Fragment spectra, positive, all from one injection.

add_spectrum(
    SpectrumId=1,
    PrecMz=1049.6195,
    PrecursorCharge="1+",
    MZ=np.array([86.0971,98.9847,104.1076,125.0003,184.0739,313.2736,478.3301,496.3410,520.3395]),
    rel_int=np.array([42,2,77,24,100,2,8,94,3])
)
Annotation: Fragments with one fitting formula: 104.1076 C5H14NO+, 86.0971 C5H12N+. Possible markers: 104.1076 (choline). No confident formula. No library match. Retention 2.9 min.

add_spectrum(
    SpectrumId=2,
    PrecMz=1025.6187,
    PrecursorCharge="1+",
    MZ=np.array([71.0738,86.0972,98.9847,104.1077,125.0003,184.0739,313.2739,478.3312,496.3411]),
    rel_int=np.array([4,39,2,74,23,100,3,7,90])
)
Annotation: Fragments with one fitting formula: 104.1077 C5H14NO+, 86.0972 C5H12N+. Possible markers: 104.1077 (choline). No confident formula. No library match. Retention 2.9 min.

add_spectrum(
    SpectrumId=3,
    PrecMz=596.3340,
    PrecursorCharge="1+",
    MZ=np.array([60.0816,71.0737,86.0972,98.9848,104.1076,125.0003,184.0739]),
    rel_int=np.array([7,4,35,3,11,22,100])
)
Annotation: Ranked ion formulas (unconfirmed): C31H51NO8P+, score 0.53. The first would be C31H50NO8P as [M+H]+. Under C31H51NO8P+: peaks explained: 184.0739 C5H15NO4P+, 125.0003 C2H6O4P+, 104.1076 C5H14NO+, 86.0972 C5H12N+. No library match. Retention 3.0 min.

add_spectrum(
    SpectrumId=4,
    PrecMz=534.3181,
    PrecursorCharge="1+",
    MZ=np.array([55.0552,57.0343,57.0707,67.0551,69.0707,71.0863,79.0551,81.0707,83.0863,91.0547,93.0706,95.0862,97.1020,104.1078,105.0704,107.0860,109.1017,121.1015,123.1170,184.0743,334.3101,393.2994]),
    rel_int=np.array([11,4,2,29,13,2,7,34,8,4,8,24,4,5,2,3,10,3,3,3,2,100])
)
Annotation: Peaks explained: 95.0862 C7H11+, 81.0707 C6H9+, 67.0551 C5H7+. Composition C26H49NO8P+; not identified further. Class: Glycerophospholipids. Confidence 0.99. Retention 3.0 min.

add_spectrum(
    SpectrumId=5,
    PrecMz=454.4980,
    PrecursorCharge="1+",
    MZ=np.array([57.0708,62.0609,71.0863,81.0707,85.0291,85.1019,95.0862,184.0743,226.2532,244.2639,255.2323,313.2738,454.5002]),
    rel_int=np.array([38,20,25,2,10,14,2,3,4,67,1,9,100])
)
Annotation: Main product ions: 244.2639 C15H34NO+, 57.0708 C4H9+. C30H64NO+; most likely C30H63NO as [M+H]+. No structure assigned. Class: Organonitrogen compounds. Confidence 0.81. Retention 3.4 min.

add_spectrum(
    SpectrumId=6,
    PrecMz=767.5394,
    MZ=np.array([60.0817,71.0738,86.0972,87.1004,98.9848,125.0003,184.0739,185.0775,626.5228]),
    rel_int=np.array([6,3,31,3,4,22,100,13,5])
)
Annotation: Ion formula probably C43H77NO8P+. Class: Glycerophospholipids. The selected precursor is its M+1 isotope peak. Confidence 0.84. Retention 4.0 min.

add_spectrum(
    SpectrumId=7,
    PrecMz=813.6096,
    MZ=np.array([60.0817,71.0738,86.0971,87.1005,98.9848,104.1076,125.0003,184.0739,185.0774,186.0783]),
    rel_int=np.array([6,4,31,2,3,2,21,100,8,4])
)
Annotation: Ion formula probably C45H86N2O8P+. Retention 4.1 min.

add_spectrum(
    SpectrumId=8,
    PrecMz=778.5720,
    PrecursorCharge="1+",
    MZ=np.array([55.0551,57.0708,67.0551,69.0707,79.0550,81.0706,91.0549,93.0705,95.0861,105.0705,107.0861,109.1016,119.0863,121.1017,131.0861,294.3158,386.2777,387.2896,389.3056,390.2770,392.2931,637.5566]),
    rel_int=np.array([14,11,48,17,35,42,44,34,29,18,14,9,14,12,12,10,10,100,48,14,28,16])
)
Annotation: Mass differences fit C2H8NO4P to 637.5566. Assigned ions: 389.3056 C25H41O3+, 93.0705 C7H9+, 91.0549 C7H7+, 81.0706 C6H9+, 79.0550 C6H7+, 67.0551 C5H7+. Composition C45H81NO7P+; not identified further. Class: Glycerophospholipids. Confidence 1.00. Retention 4.6 min.

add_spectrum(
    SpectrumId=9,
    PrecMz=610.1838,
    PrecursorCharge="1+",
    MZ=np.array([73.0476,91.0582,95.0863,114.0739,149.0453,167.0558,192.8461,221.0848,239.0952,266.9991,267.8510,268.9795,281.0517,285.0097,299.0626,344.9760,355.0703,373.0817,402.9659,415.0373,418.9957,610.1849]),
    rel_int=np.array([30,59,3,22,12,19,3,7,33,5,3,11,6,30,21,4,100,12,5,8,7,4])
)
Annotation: Reads as siloxane background ion. Confidence 0.95. Retention 5.4 min.

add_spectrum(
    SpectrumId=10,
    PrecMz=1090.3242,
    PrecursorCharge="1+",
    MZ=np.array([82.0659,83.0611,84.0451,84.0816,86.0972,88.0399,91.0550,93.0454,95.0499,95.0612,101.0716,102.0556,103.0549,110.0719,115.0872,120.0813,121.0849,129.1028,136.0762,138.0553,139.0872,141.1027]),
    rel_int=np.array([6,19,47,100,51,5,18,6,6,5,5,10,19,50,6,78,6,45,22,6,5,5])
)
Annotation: Fragments with one fitting formula: 120.0813 C8H10N+, 110.0719 C5H8N3+, 103.0549 C8H7+, 91.0550 C7H7+, 86.0972 C5H12N+, 84.0816 C5H10N+, 84.0451 C4H6NO+, 83.0611 C4H7N2+. Possible markers: 120.0813 (phenylalanine immonium), 110.0719 (histidine immonium), 91.0550 (benzyl or tropylium). No confident formula. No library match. Retention 5.9 min.

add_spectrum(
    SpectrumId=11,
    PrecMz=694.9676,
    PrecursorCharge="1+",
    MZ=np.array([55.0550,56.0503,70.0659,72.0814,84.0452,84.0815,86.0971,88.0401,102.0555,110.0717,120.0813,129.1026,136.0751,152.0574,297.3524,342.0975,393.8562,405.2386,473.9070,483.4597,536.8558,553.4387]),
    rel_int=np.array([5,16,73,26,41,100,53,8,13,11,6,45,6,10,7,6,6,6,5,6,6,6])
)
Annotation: Fragments with one fitting formula: 110.0717 C5H8N3+, 102.0555 C4H8NO2+, 86.0971 C5H12N+, 84.0815 C5H10N+, 84.0452 C4H6NO+, 72.0814 C4H10N+, 70.0659 C4H8N+, 56.0503 C3H6N+. Possible markers: 86.0971 (leucine or isoleucine immonium), 84.0815 (lysine or pipecolate immonium), 84.0452 (glutamate or glutamine fragment). No confident formula. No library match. Retention 6.1 min.

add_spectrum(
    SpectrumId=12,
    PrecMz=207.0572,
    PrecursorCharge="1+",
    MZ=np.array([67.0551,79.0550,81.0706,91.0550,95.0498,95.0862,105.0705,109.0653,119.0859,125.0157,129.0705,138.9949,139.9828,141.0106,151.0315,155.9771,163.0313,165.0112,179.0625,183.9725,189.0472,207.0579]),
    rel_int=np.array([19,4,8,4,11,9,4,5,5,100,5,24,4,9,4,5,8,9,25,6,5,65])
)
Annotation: Mass differences fit CO to 179.0625, C5H8 to 138.9949. Composition C12H12ClO+; not identified further. This scan alone may not settle the call. Confidence 0.97. Retention 6.6 min.
Structure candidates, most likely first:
  2-(2-chlorophenyl)-2-hydroxycyclohexan-1-one, O=C1CCCCC1(O)c1ccccc1Cl as [M+H-H2O]+ (20%)
  2-(4-chlorophenyl)cyclohex-2-en-1-one, O=C1CCCC=C1c1ccc(Cl)cc1 as [M+H]+ (4%)
  2-[(2-chlorophenyl)methylidene]cyclopentan-1-one, O=C1CCCC1=Cc1ccccc1Cl as [M+H]+ (3%)
  other (73%)

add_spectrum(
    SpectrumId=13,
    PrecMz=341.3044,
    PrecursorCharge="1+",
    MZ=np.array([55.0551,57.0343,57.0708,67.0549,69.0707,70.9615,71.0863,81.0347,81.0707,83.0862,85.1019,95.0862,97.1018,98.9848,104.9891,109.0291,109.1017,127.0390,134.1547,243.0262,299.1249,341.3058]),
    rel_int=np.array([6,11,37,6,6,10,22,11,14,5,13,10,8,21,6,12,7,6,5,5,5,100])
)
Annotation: Fragments: 85.1019 C6H13+, 81.0707 C6H9+, 81.0347 C5H5O+, 71.0863 C5H11+, 57.0708 C4H9+, 57.0343 C3H5O+. Probably MG 18:0, C21H42O4, as [M+H-H2O]+. Confidence 0.87. Retention 6.7 min.

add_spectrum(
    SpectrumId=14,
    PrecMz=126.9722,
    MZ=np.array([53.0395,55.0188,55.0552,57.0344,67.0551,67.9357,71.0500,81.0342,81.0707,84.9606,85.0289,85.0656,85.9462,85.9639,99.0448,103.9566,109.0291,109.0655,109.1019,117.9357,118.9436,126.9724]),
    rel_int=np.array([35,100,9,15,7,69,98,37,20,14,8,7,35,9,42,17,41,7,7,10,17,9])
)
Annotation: No confident formula. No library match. Retention 6.8 min.

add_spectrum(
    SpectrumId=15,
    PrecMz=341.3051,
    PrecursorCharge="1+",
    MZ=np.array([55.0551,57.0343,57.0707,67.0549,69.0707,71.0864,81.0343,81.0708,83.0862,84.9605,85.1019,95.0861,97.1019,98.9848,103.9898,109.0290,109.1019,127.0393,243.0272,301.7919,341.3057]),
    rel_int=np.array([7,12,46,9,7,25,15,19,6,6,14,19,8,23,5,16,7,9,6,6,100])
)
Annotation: Fragments: 81.0708 C6H9+, 71.0864 C5H11+, 57.0707 C4H9+. Probably MG 18:0, C21H42O4, as [M+H-H2O]+. Confidence 0.87. Retention 7.2 min.

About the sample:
Organism or sample type: Mus musculus
MS platform: Q Exactive Plus
Health: healthy
Method: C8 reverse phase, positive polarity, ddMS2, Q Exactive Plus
Latitude and longitude as deposited: 35.19 N, 97.44 W
Material: lung tissue
Extract: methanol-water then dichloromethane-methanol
Treatment: uninfected control
Project: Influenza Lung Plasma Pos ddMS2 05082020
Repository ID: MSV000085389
